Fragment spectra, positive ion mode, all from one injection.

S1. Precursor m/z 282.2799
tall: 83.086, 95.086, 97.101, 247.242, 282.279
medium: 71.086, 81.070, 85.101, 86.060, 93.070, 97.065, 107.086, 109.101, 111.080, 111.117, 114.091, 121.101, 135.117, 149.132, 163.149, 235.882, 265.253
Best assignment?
Tentatively the lipid FA 18:1 amide (C18H35NO, [M+H]+). Observed at 10.3 min.
Peak formulas, by exact mass: m/z 282.279 C18H36NO+ precursor | m/z 265.253 C18H33O+ (loss of NH3) | m/z 247.242 C18H31+ (loss of H2O + NH3) | m/z 149.132 C11H17+ | m/z 135.117 C10H15+ | m/z 121.101 C9H13+ | m/z 114.091 C6H12NO+ | m/z 111.117 C8H15+ | m/z 111.080 C7H11O+ | m/z 109.101 C8H13+ | m/z 107.086 C8H11+ | m/z 97.101 C7H13+ | m/z 97.065 C6H9O+ | m/z 95.086 C7H11+ | m/z 93.070 C7H9+ | m/z 86.060 C4H8NO+ | m/z 85.101 C6H13+ | m/z 83.086 C6H11+ | m/z 81.070 C6H9+ | m/z 71.086 C5H11+

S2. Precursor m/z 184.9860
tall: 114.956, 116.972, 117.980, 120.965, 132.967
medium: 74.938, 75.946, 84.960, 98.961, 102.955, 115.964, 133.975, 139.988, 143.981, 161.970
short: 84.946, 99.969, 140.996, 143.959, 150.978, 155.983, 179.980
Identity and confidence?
Likely inorganic or metal-containing ion. Observed at 10.3 min.

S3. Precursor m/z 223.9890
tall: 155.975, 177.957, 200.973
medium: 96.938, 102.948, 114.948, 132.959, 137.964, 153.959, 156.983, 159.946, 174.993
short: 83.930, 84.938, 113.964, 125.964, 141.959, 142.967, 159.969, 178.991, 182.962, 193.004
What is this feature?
Likely inorganic or metal-containing ion. Observed at 10.3 min.

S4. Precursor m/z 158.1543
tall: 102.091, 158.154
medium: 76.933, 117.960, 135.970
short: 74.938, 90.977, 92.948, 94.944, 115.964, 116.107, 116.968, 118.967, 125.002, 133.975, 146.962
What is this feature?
Likely formula C9H19NO ([M+H]+, ion C9H20NO+). Observed at 10.6 min.
Peak formulas, by exact mass: m/z 158.154 C9H20NO+ precursor | m/z 116.107 C6H14NO+ (loss of C3H6) | m/z 102.091 C5H12NO+ (loss of C4H8)

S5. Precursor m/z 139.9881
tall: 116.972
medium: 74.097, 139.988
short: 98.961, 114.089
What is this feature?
Likely inorganic or metal-containing ion. This scan alone may not settle the call. Observed at 10.7 min.

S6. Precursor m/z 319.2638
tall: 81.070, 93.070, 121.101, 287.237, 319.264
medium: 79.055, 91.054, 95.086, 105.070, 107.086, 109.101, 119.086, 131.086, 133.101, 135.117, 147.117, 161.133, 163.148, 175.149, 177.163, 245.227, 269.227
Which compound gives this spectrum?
Tentatively the lipid FA 20:3;O methyl ester (C21H36O3, [M+H-H2O]+). Observed at 10.9 min.
Peak formulas, by exact mass: m/z 319.264 C21H35O2+ precursor | m/z 287.237 C20H31O+ (loss of CH4O) | m/z 269.227 C20H29+ (loss of CH6O2) | m/z 245.227 C18H29+ (loss of C3H6O2) | m/z 177.163 C13H21+ | m/z 175.149 C13H19+ | m/z 163.148 C12H19+ | m/z 161.133 C12H17+ | m/z 147.117 C11H15+ | m/z 135.117 C10H15+ | m/z 133.101 C10H13+ | m/z 131.086 C10H11+ | m/z 121.101 C9H13+ | m/z 119.086 C9H11+ | m/z 109.101 C8H13+ | m/z 107.086 C8H11+ | m/z 105.070 C8H9+ | m/z 95.086 C7H11+ | m/z 93.070 C7H9+ | m/z 91.054 C7H7+ | m/z 81.070 C6H9+ | m/z 79.055 C6H7+

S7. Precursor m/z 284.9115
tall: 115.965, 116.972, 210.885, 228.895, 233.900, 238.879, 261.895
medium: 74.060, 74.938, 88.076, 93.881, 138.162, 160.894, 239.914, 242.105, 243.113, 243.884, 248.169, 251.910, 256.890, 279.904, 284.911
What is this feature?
Likely inorganic or metal-containing ion. Observed at 11.0 min.

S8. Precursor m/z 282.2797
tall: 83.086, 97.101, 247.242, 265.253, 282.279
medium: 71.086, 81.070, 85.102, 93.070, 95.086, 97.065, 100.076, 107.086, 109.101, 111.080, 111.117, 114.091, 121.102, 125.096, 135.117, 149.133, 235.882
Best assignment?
Tentatively the lipid FA 18:1 amide (C18H35NO, [M+H]+). Observed at 11.0 min.
Peak formulas, by exact mass: m/z 282.279 C18H36NO+ precursor | m/z 265.253 C18H33O+ (loss of NH3) | m/z 247.242 C18H31+ (loss of H2O + NH3) | m/z 149.133 C11H17+ | m/z 135.117 C10H15+ | m/z 125.096 C8H13O+ | m/z 121.102 C9H13+ | m/z 114.091 C6H12NO+ | m/z 111.117 C8H15+ | m/z 111.080 C7H11O+ | m/z 109.101 C8H13+ | m/z 107.086 C8H11+ | m/z 100.076 C5H10NO+ | m/z 97.101 C7H13+ | m/z 97.065 C6H9O+ | m/z 95.086 C7H11+ | m/z 93.070 C7H9+ | m/z 85.102 C6H13+ | m/z 83.086 C6H11+ | m/z 81.070 C6H9+ | m/z 71.086 C5H11+

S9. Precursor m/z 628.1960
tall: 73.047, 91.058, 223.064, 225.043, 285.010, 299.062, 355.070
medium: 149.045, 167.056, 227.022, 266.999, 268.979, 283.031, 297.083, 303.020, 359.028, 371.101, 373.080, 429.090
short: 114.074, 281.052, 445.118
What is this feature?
Likely siloxane background ion. Observed at 11.1 min.

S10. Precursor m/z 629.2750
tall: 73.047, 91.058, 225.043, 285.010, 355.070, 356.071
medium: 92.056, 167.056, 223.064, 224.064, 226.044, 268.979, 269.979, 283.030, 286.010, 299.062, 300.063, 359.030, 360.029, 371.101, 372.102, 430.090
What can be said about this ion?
Likely siloxane background ion. Observed at 11.1 min.

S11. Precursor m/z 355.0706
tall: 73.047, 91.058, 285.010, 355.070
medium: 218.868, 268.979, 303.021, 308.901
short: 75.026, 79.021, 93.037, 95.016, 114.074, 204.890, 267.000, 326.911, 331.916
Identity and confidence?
Likely siloxane background ion. Observed at 11.1 min.

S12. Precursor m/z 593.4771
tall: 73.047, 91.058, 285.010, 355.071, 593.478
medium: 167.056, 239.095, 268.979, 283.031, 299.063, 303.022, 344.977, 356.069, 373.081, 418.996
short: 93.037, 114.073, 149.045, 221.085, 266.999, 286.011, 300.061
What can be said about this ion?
Likely siloxane background ion. Observed at 11.2 min.

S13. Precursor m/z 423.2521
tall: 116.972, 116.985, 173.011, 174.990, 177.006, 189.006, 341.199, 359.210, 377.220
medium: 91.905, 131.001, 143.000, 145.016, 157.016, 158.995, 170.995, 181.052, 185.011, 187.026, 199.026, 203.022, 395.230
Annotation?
Tentative composition C25H36NaO4+. This ion alone may not settle the call. Much of the strong signal is not assigned to this ion. Observed at 11.2 min.

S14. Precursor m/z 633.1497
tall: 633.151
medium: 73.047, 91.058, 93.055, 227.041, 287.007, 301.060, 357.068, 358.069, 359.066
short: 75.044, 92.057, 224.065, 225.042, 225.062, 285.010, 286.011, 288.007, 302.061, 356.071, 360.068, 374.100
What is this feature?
Small ions: 93.055 C3H9O3+, 75.044 C3H7O2+. Observed at 11.2 min.

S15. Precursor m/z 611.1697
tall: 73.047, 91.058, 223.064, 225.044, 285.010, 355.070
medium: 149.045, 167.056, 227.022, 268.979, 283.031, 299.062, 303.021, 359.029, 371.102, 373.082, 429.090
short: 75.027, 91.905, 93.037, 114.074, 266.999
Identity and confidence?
Likely siloxane background ion. Observed at 11.2 min.

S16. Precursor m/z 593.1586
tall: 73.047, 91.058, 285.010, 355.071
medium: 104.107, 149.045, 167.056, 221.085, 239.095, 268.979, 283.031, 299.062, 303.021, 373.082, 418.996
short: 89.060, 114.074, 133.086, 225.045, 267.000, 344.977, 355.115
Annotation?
Likely siloxane background ion. Observed at 11.2 min.

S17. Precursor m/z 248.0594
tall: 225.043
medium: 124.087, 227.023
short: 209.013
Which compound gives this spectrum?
Likely siloxane background ion. Observed at 11.2 min.

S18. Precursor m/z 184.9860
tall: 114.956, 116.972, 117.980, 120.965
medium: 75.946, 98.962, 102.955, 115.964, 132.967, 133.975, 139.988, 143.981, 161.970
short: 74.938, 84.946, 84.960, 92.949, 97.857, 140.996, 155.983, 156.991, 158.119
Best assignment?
Likely inorganic or metal-containing ion. Observed at 11.3 min.

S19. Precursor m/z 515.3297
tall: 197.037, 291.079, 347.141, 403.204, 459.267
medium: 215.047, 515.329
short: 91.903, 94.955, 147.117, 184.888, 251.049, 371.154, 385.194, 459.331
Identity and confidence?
Likely formula C31H47O4P ([M+H]+, ion C31H48O4P+). Observed at 11.3 min.
Peak formulas, by exact mass: m/z 515.329 C31H48O4P+ precursor | m/z 459.267 C27H40O4P+ (loss of C4H8) | m/z 403.204 C23H32O4P+ | m/z 347.141 C19H24O4P+ | m/z 291.079 C15H16O4P+ | m/z 215.047 C9H12O4P+ | m/z 197.037 C9H10O3P+

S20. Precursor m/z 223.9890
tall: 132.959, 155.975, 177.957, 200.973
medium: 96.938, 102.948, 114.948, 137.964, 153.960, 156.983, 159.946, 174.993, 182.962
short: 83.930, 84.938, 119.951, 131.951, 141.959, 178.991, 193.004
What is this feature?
Likely inorganic or metal-containing ion. Observed at 11.3 min.

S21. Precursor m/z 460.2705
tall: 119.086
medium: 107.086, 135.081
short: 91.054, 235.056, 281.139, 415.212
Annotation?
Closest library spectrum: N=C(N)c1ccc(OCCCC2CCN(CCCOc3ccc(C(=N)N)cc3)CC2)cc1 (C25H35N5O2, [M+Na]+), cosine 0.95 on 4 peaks; too weak to name it. Candidate ion formulas, none certain: C26H38NO6+ (score 0.86, explains 77%). Under C26H38NO6+: assigned ions: 135.081 C9H11O+, 119.086 C9H11+, 107.086 C8H11+. Observed at 11.3 min.

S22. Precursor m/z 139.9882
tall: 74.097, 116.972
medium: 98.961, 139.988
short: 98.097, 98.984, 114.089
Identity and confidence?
Likely inorganic or metal-containing ion. Observed at 11.5 min.

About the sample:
The study covers: Homo sapiens, Solanum lycopersicum
Instrument: Q Exactive
Material: human serum (NIST SRM 1950)
Method: C18-RTshift chromatography, positive mode, Q Exactive
Group: mixture percent fecal 1_fecal 2_tomato_serum: 0_0_0_100
Extract: 70/30 methanol/water, SPE
Title: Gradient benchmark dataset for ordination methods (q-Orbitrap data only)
